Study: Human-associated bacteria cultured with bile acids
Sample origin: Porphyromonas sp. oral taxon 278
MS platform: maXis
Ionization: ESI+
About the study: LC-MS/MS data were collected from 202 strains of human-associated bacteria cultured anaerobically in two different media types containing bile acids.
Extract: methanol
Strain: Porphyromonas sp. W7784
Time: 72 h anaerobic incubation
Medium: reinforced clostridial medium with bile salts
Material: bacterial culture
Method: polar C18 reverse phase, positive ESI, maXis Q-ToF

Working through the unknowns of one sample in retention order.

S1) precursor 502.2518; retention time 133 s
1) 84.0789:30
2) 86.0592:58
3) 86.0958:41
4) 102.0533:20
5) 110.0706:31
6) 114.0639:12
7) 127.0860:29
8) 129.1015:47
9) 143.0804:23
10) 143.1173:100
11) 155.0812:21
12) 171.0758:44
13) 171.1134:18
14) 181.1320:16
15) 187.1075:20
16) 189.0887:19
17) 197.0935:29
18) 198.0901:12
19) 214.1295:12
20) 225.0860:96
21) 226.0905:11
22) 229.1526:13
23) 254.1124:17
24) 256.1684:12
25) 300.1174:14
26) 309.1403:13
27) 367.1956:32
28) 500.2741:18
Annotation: Fragments with one fitting formula: 171.0758 C7H11N2O3+, 110.0706 C5H8N3+, 86.0958 C5H12N+, 86.0592 C4H8NO+. No formula scored well. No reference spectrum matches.

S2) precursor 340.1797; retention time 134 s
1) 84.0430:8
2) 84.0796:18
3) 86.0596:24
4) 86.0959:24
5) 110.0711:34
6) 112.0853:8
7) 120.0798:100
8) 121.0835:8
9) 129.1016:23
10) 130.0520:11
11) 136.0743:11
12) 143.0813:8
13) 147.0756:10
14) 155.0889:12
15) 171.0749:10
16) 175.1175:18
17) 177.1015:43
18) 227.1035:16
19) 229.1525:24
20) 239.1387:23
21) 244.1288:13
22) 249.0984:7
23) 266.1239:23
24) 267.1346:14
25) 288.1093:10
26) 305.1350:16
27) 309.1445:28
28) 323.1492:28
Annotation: Fragments with one fitting formula: 143.0813 C6H11N2O2+, 110.0711 C5H8N3+, 86.0959 C5H12N+, 86.0596 C4H8NO+. No formula scored well. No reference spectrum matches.

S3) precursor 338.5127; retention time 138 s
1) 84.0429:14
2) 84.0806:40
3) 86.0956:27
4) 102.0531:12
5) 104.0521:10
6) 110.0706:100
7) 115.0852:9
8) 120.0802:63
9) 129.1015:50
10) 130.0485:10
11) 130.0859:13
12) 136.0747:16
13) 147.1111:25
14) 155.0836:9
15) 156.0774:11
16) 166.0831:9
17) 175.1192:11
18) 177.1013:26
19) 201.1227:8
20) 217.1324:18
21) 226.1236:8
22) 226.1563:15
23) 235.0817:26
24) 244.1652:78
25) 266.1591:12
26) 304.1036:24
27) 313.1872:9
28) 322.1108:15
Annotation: Fragments with one fitting formula: 120.0802 C8H10N+, 110.0706 C5H8N3+, 86.0956 C5H12N+, 84.0806 C5H10N+. No formula scored well. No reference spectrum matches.

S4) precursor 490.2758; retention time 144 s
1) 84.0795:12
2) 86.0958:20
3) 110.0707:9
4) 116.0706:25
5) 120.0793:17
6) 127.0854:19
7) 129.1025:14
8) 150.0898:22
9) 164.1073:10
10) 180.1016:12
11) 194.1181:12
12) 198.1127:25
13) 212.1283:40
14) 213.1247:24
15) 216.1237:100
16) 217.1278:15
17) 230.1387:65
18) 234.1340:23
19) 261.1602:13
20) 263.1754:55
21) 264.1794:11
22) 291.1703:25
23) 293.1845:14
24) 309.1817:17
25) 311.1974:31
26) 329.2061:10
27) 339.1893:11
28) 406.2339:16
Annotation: Likely formula C22H39N3O9 ([M+H]+, ion C22H40N3O9+). Class: Carboxylic acids and derivatives. (p = 0.86).
Annotated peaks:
- 86.0958: C5H12N+
- 110.0707: C5H8N3+
- 116.0706: C5H10NO2+
- 129.1025: C6H13N2O+
- 164.1073: C10H14NO+
- 180.1016: C10H14NO2+
- 194.1181: C11H16NO2+
- 198.1127: C10H16NO3+
- 212.1283: C11H18NO3+
- 213.1247: C13H15N3+•
- 216.1237: C10H18NO4+
- 230.1387: C11H20NO4+
- 234.1340: C10H20NO5+
- 261.1602: C15H21N2O2+
- 263.1754: C15H23N2O2+
- 293.1845: C16H25N2O3+
- 309.1817: C16H25N2O4+
- 311.1974: C16H27N2O4+
- 329.2061: C16H29N2O5+
- 406.2339: C21H32N3O5+

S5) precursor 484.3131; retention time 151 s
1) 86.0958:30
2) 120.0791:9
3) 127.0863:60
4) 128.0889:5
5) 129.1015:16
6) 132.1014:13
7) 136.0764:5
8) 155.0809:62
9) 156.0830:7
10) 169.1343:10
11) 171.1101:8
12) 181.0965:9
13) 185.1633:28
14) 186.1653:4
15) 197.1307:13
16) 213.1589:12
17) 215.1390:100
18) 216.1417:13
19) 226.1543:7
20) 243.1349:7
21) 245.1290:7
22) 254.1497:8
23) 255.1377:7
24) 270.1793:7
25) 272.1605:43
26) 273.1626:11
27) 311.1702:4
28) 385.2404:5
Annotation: [M+H]+ of C23H41N5O6; a weak lead is CC(C)CC(NC(=O)C(N)C(C)C)C(=O)NCC(=O)N1CCCC1C(=O)NC(C(=O)O)C(C)C or something close to it. Class: Polypeptides. (p = 0.50).
Possible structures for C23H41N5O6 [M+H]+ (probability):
- CC(C)CC(NC(=O)C(N)C(C)C)C(=O)NCC(=O)N1CCCC1C(=O)NC(C(=O)O)C(C)C 0.19
- CCC(C)C(NC(=O)C(N)C(C)C)C(=O)NCC(=O)N1CCCC1C(=O)NC(C(=O)O)C(C)C (in silico) 0.04
- CCC(C)C(N)C(=O)NC(C(=O)NCC(=O)N1CCCC1C(=O)NC(C(=O)O)C(C)C)C(C)C (in silico) 0.03
- not listed 0.74
Annotated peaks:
- 86.0958: C5H12N+
- 127.0863: C6H11N2O+
- 129.1015: C6H13N2O+
- 132.1014: C6H14NO2+
- 136.0764: C8H10NO+
- 155.0809: C7H11N2O2+
- 169.1343: C9H17N2O+
- 181.0965: C9H13N2O2+
- 213.1589: C11H21N2O2+
- 215.1390: C10H19N2O3+
- 226.1543: C11H20N3O2+
- 243.1349: C11H19N2O4+
- 245.1290: C14H17N2O2+
- 254.1497: C12H20N3O3+
- 255.1377: C17H19O2+
- 272.1605: C12H22N3O4+
- 311.1702: C14H23N4O4+

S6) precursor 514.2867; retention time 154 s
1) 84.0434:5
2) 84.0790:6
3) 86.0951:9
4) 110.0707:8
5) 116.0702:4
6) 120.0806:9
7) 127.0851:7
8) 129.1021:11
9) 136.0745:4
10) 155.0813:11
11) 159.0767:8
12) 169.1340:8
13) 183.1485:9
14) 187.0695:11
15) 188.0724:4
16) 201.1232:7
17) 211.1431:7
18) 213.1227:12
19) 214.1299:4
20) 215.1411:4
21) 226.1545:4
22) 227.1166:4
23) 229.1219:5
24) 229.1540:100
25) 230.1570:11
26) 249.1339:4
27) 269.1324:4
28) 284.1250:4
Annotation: Ion formula probably C23H40N5O8+. (p = 0.67).
Annotated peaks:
- 110.0707: C5H8N3+
- 116.0702: C5H10NO2+
- 120.0806: C8H10N+
- 129.1021: C6H13N2O+
- 155.0813: C7H11N2O2+
- 159.0767: C6H11N2O3+
- 169.1340: C9H17N2O+
- 183.1485: C10H19N2O+
- 187.0695: C5H9N5O3+•
- 201.1232: C9H17N2O3+
- 211.1431: C11H19N2O2+
- 213.1227: C10H17N2O3+
- 229.1219: C15H17O2+
- 229.1540: C11H21N2O3+
- 284.1250: C12H18N3O5+

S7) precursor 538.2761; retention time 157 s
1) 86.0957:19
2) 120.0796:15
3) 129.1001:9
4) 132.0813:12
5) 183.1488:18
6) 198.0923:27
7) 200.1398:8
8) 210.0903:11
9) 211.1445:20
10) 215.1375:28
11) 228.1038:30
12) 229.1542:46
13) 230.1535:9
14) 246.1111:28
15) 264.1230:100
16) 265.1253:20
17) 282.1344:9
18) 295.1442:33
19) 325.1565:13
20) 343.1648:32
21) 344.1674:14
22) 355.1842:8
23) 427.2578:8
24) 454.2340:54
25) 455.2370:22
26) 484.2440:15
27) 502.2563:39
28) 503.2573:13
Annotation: Ion formula probably C26H40N3O9+. (p = 0.57).
Possible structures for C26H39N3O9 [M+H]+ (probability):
- CC(C)CC(NC(=O)C1CCCN1C(=O)C(Cc1ccccc1)NCC(=O)C(O)C(O)C(O)CO)C(=O)O (in silico) 0.06
- CCC(C)C(NC(=O)C1CCCN1C(=O)C(Cc1ccccc1)NCC(=O)C(O)C(O)C(O)CO)C(=O)O (in silico) 0.06
- not listed 0.88
Annotated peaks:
- 86.0957: C5H12N+
- 132.0813: C9H10N+
- 183.1488: C10H19N2O+
- 198.0923: C13H12NO+
- 200.1398: C9H18N3O2+
- 210.0903: C14H12NO+
- 211.1445: C11H19N2O2+
- 229.1542: C11H21N2O3+
- 230.1535: C15H20NO+
- 246.1111: C14H16NO3+
- 264.1230: C14H18NO4+
- 282.1344: C14H20NO5+
- 295.1442: C18H19N2O2+
- 343.1648: C19H23N2O4+
- 427.2578: C25H35N2O4+
- 454.2340: C25H32N3O5+
- 484.2440: C26H34N3O6+
- 502.2563: C26H36N3O7+

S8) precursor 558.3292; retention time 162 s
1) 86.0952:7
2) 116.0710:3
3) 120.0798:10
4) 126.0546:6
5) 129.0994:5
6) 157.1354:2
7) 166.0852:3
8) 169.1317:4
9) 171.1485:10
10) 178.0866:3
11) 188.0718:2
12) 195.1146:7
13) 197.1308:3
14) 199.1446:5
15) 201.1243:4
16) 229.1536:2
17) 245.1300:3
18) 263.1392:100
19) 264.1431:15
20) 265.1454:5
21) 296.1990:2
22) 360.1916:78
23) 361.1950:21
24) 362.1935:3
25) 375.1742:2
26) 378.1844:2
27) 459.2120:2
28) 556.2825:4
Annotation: Likely CC(C)C(N)C(=O)NC(C(=O)N1CCCC1C(=O)N1CCCC1C(=O)NC(Cc1ccccc1)C(=O)O)C(C)C or a close isomer (C29H43N5O6, [M+H]+). (p = 0.76).
Possible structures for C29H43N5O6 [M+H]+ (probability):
- CC(C)C(N)C(=O)NC(C(=O)N1CCCC1C(=O)N1CCCC1C(=O)NC(Cc1ccccc1)C(=O)O)C(C)C 0.76
- not listed 0.24
Annotated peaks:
- 120.0798: C8H10N+
- 126.0546: C6H8NO2+
- 171.1485: C9H19N2O+
- 199.1446: C10H19N2O2+
- 263.1392: C14H19N2O3+
- 360.1916: C19H26N3O4+

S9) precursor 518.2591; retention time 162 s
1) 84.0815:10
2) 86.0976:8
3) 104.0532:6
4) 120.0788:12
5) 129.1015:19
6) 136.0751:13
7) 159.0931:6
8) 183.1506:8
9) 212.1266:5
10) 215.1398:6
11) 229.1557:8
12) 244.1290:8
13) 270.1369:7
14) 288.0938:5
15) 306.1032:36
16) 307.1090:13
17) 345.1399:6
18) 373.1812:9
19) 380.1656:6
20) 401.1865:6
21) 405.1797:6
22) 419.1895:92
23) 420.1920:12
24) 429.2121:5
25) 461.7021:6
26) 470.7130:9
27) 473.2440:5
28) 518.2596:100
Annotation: Likely formula C23H37N5O7 ([M+Na]+, ion C23H37N5NaO7+). This scan alone may not settle the call. (p = 0.89).
Annotated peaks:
- 84.0815: C5H10N+
- 120.0788: C6H11NNa+
- 129.1015: C6H13N2O+
- 136.0751: C8H10NO+
- 244.1290: C10H18N3O4+
- 419.1895: C18H28N4NaO6+
- 518.2596: precursor

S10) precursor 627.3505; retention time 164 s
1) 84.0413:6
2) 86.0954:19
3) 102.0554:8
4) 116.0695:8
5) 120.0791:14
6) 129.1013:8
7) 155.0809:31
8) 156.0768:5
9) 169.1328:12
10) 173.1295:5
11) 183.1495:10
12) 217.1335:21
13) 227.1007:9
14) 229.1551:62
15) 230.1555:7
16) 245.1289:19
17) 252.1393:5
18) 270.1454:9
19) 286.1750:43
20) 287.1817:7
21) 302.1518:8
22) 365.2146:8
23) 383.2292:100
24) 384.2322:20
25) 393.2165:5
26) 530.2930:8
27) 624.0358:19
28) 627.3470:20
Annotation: [M+H]+ of C32H46N6O7; a weak lead is Isoleucine, L-prolyl-phenylalanyl-prolylglycyl-prolyl-, CCC(C)C(NC(=O)C1CCCN1C(=O)CNC(=O)C1CCCN1C(=O)C(Cc1ccccc1)NC(=O)C1CCCN1)C(=O)O or something close to it. Class: Polypeptides. (p = 0.68).
Possible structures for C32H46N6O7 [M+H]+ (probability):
- Isoleucine, L-prolyl-phenylalanyl-prolylglycyl-prolyl-, CCC(C)C(NC(=O)C1CCCN1C(=O)CNC(=O)C1CCCN1C(=O)C(Cc1ccccc1)NC(=O)C1CCCN1)C(=O)O 0.68
- CC(C)CC(NC(=O)C1CCCN1C(=O)CNC(=O)C1CCCN1C(=O)C(Cc1ccccc1)NC(=O)C1CCCN1)C(=O)O (in silico) 0.03
- not listed 0.29
Annotated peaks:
- 102.0554: C4H8NO2+
- 129.1013: C6H13N2O+
- 155.0809: C7H11N2O2+
- 156.0768: C6H10N3O2+
- 169.1328: C9H17N2O+
- 183.1495: C10H19N2O+
- 217.1335: C13H17N2O+
- 229.1551: C11H21N2O3+
- 245.1289: C14H17N2O2+
- 252.1393: C17H18NO+
- 270.1454: C12H20N3O4+
- 286.1750: C13H24N3O4+
- 287.1817: C11H23N6O3+
- 365.2146: C13H29N6O6+
- 383.2292: C18H31N4O5+
- 393.2165: C24H29N2O3+
- 627.3470: precursor

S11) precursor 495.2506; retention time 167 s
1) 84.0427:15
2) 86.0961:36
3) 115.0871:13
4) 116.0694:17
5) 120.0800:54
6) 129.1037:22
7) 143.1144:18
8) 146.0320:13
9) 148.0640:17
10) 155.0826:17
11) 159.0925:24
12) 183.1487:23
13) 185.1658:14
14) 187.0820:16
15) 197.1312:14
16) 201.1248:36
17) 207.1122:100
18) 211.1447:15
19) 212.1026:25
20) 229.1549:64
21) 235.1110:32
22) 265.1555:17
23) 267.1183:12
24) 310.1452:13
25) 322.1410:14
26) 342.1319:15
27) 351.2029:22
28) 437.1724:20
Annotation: Ion formula probably C20H36N6NaO7+. The call may need more than this one scan. (p = 0.58).
Annotated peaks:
- 84.0427: C2H7NNaO+
- 86.0961: C5H12N+
- 115.0871: C5H11N2O+
- 120.0800: C8H10N+
- 146.0320: C5H5N3NaO+
- 148.0640: C8H8N2O+•
- 159.0925: C10H11N2+
- 183.1487: C10H19N2O+
- 185.1658: C10H21N2O+
- 187.0820: C6H11N4O3+
- 197.1312: C15H17+
- 201.1248: C12H18NaO+
- 207.1122: C11H15N2O2+
- 212.1026: C9H14N3O3+
- 351.2029: C17H27N4O4+

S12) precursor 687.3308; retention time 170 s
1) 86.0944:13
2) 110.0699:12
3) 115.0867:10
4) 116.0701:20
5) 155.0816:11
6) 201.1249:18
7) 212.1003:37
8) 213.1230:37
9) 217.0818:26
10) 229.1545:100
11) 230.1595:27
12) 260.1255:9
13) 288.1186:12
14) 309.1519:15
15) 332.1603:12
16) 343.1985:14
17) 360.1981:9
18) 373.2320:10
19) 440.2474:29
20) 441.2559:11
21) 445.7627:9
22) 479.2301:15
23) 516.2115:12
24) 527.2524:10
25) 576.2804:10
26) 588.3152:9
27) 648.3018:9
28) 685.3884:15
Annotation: Fragments with one fitting formula: 116.0701 C5H10NO2+, 115.0867 C5H11N2O+. No formula scored well. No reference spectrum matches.

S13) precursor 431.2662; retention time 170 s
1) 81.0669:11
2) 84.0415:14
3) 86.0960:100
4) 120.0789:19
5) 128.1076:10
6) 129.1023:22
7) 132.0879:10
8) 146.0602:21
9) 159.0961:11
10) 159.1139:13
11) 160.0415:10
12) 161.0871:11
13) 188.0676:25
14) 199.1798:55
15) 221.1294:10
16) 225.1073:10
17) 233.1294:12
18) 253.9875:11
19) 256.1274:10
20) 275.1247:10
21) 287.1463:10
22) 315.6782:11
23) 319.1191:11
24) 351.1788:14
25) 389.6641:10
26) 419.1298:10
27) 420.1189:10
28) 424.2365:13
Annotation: Ion formula probably C23H35N4O4+. (p = 0.53).
Annotated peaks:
- 86.0960: C5H12N+
- 128.1076: C7H14NO+
- 129.1023: C6H13N2O+
- 146.0602: C9H8NO+
- 188.0676: C6H10N3O4+
- 199.1798: C11H23N2O+
- 221.1294: C12H17N2O2+
- 233.1294: C13H17N2O2+

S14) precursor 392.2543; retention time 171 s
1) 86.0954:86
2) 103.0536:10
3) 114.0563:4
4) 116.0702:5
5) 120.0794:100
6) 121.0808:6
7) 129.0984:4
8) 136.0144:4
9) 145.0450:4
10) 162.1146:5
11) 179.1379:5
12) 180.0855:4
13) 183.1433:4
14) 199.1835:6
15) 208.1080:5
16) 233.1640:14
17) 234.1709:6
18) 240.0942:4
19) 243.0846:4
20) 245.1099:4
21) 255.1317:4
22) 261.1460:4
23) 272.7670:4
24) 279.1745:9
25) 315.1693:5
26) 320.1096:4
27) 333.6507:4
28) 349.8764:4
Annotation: Likely formula C21H33N3O4 ([M+H]+, ion C21H34N3O4+). (p = 0.87).
Possible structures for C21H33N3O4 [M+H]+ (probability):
- Leu-Phe-Leu, CC(C)CC(N)C(=O)NC(Cc1ccccc1)C(=O)NC(CC(C)C)C(=O)O 0.11
- Leu-Leu-Phe, CC(C)CC(N)C(=O)NC(CC(C)C)C(=O)NC(Cc1ccccc1)C(=O)O 0.09
- Leu-Phe-Ile, CCC(C)C(NC(=O)C(Cc1ccccc1)NC(=O)C(N)CC(C)C)C(=O)O 0.06
- Ile-Phe-Leu, CCC(C)C(N)C(=O)NC(Cc1ccccc1)C(=O)NC(CC(C)C)C(=O)O 0.05
- Ile-Phe-Ile, CCC(C)C(N)C(=O)NC(Cc1ccccc1)C(=O)NC(C(=O)O)C(C)CC 0.05
- not listed 0.64
Annotated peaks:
- 86.0954: C5H12N+
- 103.0536: C8H7+
- 116.0702: C5H10NO2+
- 208.1080: C10H14N3O2+
- 233.1640: C14H21N2O+
- 234.1709: C11H24NO4+
- 279.1745: C20H23O+
- 315.1693: C18H23N2O3+

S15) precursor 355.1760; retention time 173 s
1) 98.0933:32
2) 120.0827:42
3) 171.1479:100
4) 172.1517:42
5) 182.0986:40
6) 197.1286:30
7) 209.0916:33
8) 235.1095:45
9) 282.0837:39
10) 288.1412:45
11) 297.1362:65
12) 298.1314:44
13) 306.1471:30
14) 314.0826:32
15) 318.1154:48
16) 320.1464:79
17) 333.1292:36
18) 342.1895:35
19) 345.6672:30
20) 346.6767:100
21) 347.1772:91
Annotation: Ion formula probably C19H23N4O3+. This scan alone may not settle the call. Much of the strong signal is not assigned to this ion.

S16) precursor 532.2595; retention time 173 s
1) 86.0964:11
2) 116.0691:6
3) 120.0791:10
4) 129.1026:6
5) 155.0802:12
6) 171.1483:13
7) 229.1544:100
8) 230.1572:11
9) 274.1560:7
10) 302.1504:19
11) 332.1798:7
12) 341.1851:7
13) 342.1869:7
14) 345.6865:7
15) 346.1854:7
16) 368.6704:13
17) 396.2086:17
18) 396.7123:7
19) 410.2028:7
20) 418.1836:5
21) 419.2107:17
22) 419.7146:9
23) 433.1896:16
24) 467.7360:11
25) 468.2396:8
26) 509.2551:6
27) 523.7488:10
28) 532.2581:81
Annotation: Fragments with one fitting formula: 129.1026 C6H13N2O+, 86.0964 C5H12N+. No formula scored well. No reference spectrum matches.

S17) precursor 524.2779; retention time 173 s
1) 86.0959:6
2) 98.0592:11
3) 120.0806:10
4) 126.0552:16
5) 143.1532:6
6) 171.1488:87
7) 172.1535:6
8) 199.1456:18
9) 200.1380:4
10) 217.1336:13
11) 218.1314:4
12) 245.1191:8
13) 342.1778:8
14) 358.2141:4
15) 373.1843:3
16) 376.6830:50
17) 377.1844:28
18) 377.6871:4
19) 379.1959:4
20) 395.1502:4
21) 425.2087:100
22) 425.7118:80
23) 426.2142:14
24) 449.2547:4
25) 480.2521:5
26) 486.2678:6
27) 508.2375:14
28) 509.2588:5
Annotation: Fragments with one fitting formula: 126.0552 C6H8NO2+, 120.0806 C8H10N+, 86.0959 C5H12N+. No formula scored well. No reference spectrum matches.

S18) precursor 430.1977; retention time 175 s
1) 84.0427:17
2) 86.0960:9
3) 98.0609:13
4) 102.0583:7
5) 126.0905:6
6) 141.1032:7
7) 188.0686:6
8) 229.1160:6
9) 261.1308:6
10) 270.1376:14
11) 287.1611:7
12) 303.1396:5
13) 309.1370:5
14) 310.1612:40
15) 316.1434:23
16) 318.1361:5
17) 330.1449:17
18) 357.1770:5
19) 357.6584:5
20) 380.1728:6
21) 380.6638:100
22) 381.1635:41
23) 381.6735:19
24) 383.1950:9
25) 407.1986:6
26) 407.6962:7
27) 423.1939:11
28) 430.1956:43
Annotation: Fragments with one fitting formula: 98.0609 C5H8NO+, 86.0960 C5H12N+. No formula scored well. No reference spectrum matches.

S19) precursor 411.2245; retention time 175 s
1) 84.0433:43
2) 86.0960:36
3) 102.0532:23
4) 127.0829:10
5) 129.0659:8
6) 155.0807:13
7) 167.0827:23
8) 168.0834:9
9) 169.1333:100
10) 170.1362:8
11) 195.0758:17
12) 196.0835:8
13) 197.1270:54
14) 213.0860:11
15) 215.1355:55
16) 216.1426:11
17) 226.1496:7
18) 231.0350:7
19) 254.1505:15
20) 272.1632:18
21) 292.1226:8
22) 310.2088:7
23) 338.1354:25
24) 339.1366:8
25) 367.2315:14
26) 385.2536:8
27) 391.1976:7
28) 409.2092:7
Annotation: Ion formula probably C19H31N4O6+. This scan alone may not settle the call. (p = 0.77).
Annotated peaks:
- 86.0960: C5H12N+
- 129.0659: C5H9N2O2+
- 155.0807: C7H11N2O2+
- 169.1333: C9H17N2O+
- 195.0758: C9H11N2O3+
- 213.0860: C9H13N2O4+
- 231.0350: C6H7N4O6+
- 254.1505: C12H20N3O3+
- 338.1354: C15H20N3O6+
